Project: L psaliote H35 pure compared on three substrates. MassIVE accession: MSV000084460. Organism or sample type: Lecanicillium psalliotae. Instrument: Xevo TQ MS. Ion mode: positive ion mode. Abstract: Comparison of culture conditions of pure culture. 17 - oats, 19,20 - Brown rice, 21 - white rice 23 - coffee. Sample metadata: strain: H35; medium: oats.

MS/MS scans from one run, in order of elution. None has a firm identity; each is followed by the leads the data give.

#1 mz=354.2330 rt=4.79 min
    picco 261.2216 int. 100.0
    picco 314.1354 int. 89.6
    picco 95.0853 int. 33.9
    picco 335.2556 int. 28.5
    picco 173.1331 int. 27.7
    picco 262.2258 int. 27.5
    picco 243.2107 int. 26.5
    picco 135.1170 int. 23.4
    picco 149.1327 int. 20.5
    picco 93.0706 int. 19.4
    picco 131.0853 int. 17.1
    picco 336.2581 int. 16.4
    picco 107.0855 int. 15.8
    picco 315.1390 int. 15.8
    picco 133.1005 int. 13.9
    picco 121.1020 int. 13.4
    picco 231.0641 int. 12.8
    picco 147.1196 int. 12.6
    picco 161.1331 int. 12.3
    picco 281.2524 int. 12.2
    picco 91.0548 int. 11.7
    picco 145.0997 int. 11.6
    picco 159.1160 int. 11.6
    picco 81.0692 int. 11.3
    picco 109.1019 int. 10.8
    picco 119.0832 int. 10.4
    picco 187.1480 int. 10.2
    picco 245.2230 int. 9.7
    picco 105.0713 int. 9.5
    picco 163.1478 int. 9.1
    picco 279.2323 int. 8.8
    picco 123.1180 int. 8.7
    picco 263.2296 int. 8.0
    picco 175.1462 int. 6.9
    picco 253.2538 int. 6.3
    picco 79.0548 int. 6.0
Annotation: Low-mass fragments fit 173.1331 C13H17+, 161.1331 C12H17+, 149.1327 C11H17+, 135.1170 C10H15+, 131.0853 C10H11+, 121.1020 C9H13+, 109.1019 C8H13+, 107.0855 C8H11+, 95.0853 C7H11+, 93.0706 C7H9+, 91.0548 C7H7+, 79.0548 C6H7+. No formula scored well. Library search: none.

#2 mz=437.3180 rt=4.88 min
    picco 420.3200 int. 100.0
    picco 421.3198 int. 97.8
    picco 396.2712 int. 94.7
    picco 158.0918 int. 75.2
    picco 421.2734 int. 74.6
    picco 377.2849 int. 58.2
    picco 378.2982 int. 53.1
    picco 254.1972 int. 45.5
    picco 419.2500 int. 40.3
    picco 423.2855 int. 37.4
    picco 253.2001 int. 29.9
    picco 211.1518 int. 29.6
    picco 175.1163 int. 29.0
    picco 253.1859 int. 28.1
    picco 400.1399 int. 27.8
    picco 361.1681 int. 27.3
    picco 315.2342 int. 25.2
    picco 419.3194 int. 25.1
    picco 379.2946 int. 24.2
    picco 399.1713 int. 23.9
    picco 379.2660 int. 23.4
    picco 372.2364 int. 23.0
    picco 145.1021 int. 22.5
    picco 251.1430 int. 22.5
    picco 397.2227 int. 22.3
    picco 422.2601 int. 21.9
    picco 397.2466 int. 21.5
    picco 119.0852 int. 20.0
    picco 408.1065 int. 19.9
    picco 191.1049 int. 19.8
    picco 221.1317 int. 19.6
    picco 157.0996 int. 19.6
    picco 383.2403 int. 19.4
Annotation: Low-mass fragments fit 145.1021 C11H13+, 119.0852 C9H11+. No formula scored well. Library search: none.

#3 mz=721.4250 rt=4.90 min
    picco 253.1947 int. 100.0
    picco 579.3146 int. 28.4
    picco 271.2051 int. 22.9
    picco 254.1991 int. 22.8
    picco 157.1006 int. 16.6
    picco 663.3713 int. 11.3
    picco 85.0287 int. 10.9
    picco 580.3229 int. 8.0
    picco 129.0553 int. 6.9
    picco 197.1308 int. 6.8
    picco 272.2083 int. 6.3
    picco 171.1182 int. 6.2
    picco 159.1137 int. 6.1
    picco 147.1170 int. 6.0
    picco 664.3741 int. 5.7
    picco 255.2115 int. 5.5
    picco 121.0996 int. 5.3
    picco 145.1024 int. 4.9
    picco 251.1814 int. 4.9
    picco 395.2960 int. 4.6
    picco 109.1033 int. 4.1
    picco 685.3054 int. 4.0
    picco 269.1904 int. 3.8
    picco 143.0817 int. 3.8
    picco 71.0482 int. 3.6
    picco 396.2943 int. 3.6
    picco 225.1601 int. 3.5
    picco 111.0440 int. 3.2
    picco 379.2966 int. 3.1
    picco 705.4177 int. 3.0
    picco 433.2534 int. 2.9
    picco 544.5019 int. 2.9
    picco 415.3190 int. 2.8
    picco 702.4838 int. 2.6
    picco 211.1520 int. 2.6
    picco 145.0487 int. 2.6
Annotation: Low-mass fragments fit 147.1170 C11H15+, 129.0553 C6H9O3+, 85.0287 C4H5O2+. No formula scored well. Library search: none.

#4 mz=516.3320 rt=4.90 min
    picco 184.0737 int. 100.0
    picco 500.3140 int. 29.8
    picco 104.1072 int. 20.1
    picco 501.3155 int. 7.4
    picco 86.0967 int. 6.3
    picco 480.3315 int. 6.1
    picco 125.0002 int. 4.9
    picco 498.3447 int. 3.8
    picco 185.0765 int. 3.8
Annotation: Low-mass fragments fit 104.1072 C5H14NO+, 86.0967 C5H12N+. Often a marker: 104.1072 (choline); isomers are possible. No formula scored well. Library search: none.

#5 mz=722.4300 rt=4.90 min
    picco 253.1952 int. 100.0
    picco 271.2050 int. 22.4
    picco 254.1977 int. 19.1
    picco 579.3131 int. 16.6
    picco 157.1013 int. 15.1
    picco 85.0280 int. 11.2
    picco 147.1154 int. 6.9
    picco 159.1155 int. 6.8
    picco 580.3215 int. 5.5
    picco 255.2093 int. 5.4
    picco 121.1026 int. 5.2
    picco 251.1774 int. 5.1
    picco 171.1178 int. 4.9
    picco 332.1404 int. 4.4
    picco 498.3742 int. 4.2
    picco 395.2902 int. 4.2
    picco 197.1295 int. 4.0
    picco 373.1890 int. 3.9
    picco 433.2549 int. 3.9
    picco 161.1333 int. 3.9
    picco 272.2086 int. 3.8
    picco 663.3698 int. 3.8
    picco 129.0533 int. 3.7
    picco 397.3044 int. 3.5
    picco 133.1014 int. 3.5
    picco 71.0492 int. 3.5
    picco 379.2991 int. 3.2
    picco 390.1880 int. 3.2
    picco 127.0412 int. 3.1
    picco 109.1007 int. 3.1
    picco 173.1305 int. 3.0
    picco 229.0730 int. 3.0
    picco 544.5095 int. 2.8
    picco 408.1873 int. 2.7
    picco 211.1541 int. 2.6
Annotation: Low-mass fragments fit 157.1013 C12H13+, 85.0280 C4H5O2+. No formula scored well. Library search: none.

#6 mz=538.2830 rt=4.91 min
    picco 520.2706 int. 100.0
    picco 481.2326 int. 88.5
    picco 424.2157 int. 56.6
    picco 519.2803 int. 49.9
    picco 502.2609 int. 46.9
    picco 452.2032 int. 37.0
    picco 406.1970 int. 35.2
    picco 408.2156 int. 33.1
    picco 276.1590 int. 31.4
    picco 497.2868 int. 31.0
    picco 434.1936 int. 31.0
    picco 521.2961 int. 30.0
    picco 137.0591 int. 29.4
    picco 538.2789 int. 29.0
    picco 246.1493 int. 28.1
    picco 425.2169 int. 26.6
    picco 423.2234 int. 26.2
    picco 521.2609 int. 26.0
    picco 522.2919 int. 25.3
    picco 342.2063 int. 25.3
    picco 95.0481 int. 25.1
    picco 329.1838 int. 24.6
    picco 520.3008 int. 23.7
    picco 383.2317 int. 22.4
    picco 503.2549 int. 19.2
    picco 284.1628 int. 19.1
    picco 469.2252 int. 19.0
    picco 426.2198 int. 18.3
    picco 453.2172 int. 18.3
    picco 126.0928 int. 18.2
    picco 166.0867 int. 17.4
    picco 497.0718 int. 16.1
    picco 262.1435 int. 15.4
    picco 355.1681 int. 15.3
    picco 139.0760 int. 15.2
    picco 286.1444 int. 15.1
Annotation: Mass differences fit H2O to 520.2706, 2 H2O to 502.2609. Low-mass fragments fit 139.0760 C8H11O2+. No formula scored well. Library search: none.

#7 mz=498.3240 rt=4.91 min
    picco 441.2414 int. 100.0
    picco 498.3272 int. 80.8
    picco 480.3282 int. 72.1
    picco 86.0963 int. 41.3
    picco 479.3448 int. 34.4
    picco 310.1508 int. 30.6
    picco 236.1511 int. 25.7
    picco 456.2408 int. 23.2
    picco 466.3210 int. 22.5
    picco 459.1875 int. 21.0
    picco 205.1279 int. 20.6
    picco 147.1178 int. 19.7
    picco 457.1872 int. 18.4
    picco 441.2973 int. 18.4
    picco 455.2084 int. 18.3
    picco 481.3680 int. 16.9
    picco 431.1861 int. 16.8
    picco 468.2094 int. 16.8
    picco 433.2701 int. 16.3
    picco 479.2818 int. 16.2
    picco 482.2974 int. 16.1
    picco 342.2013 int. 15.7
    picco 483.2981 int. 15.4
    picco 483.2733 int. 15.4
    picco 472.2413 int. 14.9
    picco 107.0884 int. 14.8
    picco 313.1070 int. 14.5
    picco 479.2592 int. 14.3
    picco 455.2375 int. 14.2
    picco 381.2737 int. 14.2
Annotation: Low-mass fragments fit 147.1178 C11H15+, 86.0963 C5H12N+. Often a marker: 86.0963 (leucine or isoleucine immonium); isomers are possible. No formula scored well. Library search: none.

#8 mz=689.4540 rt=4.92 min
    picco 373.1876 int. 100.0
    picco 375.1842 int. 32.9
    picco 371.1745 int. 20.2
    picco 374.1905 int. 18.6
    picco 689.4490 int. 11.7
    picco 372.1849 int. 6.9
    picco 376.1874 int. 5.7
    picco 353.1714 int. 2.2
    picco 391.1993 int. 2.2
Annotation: Formula candidates: C42H61N2O6+ 0.10. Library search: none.

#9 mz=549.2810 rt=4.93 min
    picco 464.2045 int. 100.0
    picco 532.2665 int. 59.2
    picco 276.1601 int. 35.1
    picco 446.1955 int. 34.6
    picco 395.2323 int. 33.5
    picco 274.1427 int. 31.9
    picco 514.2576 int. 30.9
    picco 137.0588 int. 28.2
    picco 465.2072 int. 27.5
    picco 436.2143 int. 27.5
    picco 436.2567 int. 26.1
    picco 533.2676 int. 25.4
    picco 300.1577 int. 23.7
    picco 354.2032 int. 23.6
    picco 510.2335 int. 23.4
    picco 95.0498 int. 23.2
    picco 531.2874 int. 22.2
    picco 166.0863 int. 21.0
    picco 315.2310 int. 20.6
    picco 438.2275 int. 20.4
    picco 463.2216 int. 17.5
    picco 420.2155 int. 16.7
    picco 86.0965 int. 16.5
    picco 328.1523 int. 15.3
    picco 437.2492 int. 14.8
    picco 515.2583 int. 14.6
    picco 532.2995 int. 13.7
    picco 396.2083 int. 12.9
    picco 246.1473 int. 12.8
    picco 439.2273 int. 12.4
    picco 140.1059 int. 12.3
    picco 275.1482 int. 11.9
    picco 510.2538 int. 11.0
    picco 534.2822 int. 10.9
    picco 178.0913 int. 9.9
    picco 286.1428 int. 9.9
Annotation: Low-mass fragments fit 95.0498 C6H7O+, 86.0965 C5H12N+. Often a marker: 86.0965 (leucine or isoleucine immonium); isomers are possible. No formula scored well. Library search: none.

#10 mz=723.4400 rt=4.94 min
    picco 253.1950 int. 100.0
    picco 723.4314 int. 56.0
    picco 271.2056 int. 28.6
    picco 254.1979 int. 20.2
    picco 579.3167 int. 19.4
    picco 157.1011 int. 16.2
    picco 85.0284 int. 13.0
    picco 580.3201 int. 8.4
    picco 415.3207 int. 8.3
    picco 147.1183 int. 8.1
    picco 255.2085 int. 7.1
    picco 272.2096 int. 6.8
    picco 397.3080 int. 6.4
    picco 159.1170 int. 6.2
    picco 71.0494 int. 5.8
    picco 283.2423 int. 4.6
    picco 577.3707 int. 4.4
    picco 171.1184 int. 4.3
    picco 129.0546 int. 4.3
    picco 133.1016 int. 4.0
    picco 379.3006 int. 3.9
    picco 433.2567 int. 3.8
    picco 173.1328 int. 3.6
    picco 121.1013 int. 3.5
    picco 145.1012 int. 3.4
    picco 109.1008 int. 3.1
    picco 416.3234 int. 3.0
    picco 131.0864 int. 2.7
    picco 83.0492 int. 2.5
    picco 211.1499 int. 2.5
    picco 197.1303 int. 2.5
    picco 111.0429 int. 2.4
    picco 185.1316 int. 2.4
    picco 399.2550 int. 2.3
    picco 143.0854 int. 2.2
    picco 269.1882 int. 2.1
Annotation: Low-mass fragments fit 159.1170 C12H15+, 157.1011 C12H13+, 85.0284 C4H5O2+, 71.0494 C4H7O+. No formula scored well. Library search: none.

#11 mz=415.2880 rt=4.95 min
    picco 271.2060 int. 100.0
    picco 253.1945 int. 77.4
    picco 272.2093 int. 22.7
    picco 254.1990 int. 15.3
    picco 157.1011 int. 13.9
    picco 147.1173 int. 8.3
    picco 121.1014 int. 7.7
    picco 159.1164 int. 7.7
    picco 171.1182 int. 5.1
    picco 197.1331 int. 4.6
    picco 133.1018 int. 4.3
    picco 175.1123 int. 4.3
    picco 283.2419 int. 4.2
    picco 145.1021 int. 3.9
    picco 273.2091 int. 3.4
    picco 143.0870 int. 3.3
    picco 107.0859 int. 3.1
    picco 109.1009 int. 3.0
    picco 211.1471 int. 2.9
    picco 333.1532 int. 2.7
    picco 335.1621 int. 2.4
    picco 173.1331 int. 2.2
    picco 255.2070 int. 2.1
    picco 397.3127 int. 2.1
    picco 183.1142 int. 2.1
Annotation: Low-mass fragments fit 157.1011 C12H13+, 147.1173 C11H15+, 121.1014 C9H13+. No formula scored well. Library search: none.

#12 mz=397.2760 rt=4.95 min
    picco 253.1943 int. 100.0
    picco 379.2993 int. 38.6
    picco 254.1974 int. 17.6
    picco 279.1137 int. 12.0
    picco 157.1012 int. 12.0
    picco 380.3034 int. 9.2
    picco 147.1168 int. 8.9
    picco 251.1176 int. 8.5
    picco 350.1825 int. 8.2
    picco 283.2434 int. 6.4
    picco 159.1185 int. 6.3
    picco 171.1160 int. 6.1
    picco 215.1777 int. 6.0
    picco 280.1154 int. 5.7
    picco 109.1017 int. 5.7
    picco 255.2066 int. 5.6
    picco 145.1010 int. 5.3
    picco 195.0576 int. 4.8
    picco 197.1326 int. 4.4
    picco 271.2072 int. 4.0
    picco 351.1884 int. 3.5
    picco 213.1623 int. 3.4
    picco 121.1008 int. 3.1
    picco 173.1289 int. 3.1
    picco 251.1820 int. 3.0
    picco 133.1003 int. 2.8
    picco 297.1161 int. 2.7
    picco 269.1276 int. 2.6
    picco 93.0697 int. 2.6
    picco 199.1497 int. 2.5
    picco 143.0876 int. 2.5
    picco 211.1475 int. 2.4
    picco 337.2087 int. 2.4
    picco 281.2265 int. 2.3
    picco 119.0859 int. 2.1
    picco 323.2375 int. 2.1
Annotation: Low-mass fragments fit 157.1012 C12H13+, 147.1168 C11H15+, 145.1010 C11H13+, 109.1017 C8H13+. No formula scored well. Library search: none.

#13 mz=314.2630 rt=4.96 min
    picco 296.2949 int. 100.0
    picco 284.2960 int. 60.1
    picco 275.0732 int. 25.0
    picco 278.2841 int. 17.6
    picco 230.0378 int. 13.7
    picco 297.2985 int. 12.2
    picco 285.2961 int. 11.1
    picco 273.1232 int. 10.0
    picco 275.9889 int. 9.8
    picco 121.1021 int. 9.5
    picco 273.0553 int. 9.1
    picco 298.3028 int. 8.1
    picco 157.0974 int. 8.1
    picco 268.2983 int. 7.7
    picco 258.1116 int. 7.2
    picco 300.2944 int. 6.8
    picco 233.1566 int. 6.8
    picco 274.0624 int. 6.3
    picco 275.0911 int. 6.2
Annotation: No formula scored well. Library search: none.

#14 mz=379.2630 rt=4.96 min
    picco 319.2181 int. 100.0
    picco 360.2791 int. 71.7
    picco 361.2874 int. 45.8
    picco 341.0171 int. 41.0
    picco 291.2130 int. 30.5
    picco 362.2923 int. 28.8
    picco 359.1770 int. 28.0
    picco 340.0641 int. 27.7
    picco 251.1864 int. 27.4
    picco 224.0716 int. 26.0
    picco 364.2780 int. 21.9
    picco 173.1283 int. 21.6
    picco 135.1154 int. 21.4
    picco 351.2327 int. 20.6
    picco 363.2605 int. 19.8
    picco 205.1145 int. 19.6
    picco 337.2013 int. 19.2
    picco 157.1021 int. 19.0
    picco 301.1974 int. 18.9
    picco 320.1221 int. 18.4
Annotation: Mass differences fit C2H4 to 351.2327. Low-mass fragments fit 157.1021 C12H13+. No formula scored well. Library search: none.

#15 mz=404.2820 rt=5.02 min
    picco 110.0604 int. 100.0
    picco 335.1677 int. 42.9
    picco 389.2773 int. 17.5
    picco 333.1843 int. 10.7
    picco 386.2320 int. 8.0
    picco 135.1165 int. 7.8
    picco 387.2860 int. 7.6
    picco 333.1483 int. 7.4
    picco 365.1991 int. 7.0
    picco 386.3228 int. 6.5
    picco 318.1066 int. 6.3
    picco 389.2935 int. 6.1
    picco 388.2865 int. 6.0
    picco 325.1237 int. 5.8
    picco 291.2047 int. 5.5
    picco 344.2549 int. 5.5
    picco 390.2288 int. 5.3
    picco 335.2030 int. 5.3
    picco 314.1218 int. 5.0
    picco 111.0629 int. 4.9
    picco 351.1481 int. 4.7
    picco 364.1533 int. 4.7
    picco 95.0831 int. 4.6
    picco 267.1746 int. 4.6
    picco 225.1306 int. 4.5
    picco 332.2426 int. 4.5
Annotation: Low-mass fragments fit 135.1165 C10H15+, 110.0604 C6H8NO+. No formula scored well. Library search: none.

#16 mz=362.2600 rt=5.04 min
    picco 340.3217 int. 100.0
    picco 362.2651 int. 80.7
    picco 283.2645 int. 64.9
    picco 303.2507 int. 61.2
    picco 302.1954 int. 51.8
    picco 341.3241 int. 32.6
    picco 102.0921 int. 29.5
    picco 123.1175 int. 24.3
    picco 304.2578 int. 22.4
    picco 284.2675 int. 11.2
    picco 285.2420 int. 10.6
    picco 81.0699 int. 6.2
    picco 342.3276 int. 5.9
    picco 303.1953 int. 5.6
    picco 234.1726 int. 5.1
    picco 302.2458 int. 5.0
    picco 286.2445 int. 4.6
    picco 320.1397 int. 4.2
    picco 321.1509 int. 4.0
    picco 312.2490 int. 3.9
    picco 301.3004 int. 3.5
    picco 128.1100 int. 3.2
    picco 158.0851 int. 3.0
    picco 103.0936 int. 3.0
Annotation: Low-mass fragments fit 123.1175 C9H15+, 102.0921 C5H12NO+, 81.0699 C6H9+. No formula scored well. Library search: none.
